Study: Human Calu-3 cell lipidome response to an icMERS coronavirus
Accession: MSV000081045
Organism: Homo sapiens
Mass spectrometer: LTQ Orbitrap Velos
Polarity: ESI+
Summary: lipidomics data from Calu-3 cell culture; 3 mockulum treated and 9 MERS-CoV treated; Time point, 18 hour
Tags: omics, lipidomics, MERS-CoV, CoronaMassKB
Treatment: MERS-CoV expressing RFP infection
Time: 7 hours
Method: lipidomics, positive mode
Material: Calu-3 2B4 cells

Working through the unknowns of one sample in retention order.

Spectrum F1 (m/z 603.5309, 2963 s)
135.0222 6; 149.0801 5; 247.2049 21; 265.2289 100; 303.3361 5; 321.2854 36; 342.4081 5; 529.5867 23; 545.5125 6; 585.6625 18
Tentative composition C39H71O4+.

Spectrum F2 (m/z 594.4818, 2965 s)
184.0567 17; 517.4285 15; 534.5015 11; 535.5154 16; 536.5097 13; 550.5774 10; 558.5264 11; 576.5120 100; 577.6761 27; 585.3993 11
Composition C32H69NO6P+; not identified further. A better scan would help confirm this.

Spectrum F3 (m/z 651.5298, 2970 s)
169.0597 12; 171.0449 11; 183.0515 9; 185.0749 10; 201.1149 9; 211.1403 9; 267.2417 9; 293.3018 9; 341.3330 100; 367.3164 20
Composition C43H71O4+; not identified further. A better scan would help confirm this. Much of the strong signal is not assigned to this ion.

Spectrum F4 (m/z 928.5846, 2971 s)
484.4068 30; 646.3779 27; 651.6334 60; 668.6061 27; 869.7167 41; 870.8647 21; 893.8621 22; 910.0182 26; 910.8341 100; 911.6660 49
Tentative composition C49H87NO13P+.

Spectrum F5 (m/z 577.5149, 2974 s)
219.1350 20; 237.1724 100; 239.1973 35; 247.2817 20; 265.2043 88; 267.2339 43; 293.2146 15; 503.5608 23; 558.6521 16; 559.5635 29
Tentative composition C37H69O4+. A better scan would help confirm this.

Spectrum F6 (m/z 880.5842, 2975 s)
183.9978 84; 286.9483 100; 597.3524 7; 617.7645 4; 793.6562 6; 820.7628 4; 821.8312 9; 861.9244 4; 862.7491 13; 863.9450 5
Tentative composition C45H87NO13P+. Another ion of the same compound would help confirm this.

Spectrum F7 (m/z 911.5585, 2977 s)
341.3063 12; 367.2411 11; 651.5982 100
Likely formula C49H83O13P ([M+H]+, ion C49H84O13P+). Class: Glycerophospholipids. A better scan would help confirm this.

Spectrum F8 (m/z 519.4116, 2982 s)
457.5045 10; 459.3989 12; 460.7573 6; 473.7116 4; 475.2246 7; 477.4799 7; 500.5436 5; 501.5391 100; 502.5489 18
Tentative composition C31H55N2O4+. A better scan would help confirm this.

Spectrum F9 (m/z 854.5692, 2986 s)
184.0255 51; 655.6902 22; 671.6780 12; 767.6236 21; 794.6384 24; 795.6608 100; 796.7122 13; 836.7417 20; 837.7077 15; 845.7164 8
Tentative composition C43H85NO13P+. Another ion of the same compound would help confirm this. Much of the strong signal is not assigned to this ion.

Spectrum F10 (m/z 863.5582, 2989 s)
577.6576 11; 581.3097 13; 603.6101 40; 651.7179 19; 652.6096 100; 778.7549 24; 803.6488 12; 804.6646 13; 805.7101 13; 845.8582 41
Tentative composition C50H80NaO10+.

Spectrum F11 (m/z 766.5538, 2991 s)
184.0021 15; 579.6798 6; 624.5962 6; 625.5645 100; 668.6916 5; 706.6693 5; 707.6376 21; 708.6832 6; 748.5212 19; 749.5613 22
Tentative composition C40H81NO10P+.

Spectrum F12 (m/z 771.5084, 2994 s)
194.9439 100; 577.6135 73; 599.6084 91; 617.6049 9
Tentative composition C42H76O10P+. A better scan would help confirm this. Much of the strong signal is not assigned to this ion.

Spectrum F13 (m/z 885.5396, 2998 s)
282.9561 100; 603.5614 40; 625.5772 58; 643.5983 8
Composition C45H83NaO13P+; not identified further. A better scan would help confirm this.

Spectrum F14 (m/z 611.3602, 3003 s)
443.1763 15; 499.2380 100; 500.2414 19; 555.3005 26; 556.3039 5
Losses from the precursor: C4H8 to 555.3005. Tentative composition C40H52O3P+. Class: Benzene and substituted derivatives.
Possible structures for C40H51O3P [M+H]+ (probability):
  CC(C)(C)c1ccc(OP(Oc2ccc(-c3ccccc3)cc2)Oc2ccc(C(C)(C)C)cc2C(C)(C)C)c(C(C)(C)C)c1 (in silico) 0.10
  other 0.90

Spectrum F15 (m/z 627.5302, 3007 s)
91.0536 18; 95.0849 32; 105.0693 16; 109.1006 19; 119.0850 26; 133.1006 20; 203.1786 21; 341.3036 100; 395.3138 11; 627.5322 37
Tentative composition C41H71O4+.

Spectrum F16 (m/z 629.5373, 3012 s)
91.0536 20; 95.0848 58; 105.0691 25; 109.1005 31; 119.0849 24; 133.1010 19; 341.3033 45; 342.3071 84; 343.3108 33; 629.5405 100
Tentative composition C41H71O4+. What was isolated is the M+2 isotope of that ion.

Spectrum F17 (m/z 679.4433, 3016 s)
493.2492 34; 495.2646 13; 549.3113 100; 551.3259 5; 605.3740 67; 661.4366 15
Losses from the precursor: H2O to 661.4366. Ranked ion formulas (unconfirmed): C42H64O5P+ 0.45; C32H63N4O11+ 0.13. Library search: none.

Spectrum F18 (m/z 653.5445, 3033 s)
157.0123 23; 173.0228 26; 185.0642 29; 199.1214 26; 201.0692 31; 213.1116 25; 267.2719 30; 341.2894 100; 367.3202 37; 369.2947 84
Composition C43H73O4+; not identified further. A better scan would help confirm this. Much of the strong signal is not assigned to this ion.

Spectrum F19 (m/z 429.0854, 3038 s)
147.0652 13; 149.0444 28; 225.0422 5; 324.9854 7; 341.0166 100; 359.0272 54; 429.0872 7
Likely siloxane background ion.

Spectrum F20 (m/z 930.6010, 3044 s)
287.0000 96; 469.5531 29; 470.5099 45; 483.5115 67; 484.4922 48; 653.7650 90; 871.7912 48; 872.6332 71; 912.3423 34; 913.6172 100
Tentative composition C49H89NO13P+. Much of the strong signal is not assigned to this ion.

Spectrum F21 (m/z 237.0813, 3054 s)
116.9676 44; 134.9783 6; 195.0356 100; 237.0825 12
Likely calcium adduct ion: CaC8H21O3S+.

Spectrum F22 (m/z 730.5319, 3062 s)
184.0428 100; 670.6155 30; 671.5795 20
Tentative composition C40H77NO8P+.

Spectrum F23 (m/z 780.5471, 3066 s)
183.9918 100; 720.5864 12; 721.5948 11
Tentative composition C44H79NO8P+. A better scan would help confirm this.

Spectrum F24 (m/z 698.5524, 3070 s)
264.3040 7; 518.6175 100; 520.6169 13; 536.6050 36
Composition C40H76NO8+; not identified further. A better scan would help confirm this. Much of the strong signal is not assigned to this ion.

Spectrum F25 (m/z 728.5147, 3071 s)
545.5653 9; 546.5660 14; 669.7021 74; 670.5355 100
Composition C38H76NNaO8P+; not identified further. A better scan would help confirm this.

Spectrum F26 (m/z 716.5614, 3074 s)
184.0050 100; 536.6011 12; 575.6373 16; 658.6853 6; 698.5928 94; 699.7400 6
Tentative composition C40H78NO9+. A better scan would help confirm this. Much of the strong signal is not assigned to this ion.

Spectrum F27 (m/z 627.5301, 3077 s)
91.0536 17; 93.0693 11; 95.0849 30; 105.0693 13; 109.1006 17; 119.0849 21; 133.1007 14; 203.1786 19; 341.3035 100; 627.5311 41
Tentative composition C41H71O4+.

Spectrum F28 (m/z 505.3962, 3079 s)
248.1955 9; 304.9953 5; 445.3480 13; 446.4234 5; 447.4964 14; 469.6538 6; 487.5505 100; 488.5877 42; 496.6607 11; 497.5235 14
Composition C30H53N2O4+; not identified further. A better scan would help confirm this.

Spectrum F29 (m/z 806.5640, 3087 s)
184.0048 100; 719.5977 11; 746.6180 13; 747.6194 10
Tentative composition C46H81NO8P+. Much of the strong signal is not assigned to this ion.

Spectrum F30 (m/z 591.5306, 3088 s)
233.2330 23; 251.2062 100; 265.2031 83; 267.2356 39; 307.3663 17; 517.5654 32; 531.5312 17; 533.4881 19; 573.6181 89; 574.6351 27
Composition C38H71O4+; not identified further. A better scan would help confirm this.

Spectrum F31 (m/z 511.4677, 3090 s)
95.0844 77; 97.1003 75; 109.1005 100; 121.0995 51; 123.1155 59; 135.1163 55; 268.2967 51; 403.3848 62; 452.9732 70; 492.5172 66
Tentative composition C32H63O4+.

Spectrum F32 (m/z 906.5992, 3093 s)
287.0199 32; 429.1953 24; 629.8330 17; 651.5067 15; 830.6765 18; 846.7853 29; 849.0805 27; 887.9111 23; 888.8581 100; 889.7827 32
Tentative composition C47H89NO13P+. A better scan would help confirm this. Much of the strong signal is not assigned to this ion.

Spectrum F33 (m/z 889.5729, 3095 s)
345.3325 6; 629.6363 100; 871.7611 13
Composition C47H86O13P+; not identified further. A better scan would help confirm this. Much of the strong signal is not assigned to this ion.

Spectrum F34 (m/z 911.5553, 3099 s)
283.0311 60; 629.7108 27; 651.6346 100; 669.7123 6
Tentative composition C47H85NaO13P+. A better scan would help confirm this.
